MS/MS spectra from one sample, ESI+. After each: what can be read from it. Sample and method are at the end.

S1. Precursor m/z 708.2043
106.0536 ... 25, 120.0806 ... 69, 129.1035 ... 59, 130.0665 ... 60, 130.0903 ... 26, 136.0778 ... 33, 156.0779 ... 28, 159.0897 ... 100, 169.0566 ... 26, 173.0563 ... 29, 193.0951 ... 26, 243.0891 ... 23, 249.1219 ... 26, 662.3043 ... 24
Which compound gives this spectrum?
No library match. No confident formula. Eluted at 184 s.

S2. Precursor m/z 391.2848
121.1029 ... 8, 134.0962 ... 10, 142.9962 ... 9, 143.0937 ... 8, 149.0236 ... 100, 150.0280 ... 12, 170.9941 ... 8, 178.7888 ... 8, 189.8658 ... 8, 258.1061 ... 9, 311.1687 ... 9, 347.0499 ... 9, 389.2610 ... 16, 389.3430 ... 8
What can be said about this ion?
Best ion formula, uncertain: C24H39O4+. Class: Benzene and substituted derivatives. (p = 0.68). Eluted at 696 s.
Peak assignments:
  149.0236 C8H5O3+

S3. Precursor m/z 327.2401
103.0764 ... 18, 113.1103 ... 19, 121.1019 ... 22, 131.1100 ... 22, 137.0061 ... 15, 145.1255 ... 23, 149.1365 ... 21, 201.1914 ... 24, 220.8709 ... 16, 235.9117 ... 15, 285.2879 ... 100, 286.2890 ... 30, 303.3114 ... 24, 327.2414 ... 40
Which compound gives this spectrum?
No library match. No confident formula. Eluted at 621 s.

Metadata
Mass spectrometer: maXis
Sample: method: aqueous extract, maXis; run type: blank
Project: Human dataset
